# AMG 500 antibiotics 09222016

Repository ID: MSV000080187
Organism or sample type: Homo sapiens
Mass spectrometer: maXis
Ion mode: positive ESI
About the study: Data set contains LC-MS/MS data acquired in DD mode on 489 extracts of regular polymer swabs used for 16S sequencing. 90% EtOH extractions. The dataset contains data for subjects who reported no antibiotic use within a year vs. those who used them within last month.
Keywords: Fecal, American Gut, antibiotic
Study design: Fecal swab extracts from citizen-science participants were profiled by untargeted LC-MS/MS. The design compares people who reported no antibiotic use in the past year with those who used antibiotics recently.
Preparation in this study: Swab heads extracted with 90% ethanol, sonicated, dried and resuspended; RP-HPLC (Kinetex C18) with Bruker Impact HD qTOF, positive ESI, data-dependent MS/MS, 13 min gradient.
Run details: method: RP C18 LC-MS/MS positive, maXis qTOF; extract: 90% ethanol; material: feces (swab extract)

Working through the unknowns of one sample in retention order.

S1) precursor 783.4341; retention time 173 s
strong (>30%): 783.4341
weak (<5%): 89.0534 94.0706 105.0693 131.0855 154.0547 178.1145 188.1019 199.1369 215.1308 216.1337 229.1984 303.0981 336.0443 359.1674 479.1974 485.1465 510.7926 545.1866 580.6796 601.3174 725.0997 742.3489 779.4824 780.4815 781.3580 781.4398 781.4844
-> Composition C35H68NaO17+; not identified further. This ion alone may not settle the call.

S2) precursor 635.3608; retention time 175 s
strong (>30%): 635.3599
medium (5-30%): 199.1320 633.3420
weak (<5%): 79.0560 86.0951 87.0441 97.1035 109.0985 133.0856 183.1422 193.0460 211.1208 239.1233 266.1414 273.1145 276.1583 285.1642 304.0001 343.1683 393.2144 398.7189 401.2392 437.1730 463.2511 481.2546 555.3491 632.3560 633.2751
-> By mass alone: 87.0441 C4H7O2+, 86.0951 C5H12N+. No confident formula. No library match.

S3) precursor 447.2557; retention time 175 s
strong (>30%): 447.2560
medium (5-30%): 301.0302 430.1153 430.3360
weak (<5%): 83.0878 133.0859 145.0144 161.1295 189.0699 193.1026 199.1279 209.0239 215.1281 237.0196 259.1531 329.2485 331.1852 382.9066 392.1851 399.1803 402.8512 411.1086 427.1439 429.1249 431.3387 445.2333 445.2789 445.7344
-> Tentative composition C20H40NaO9+. This ion alone may not settle the call.
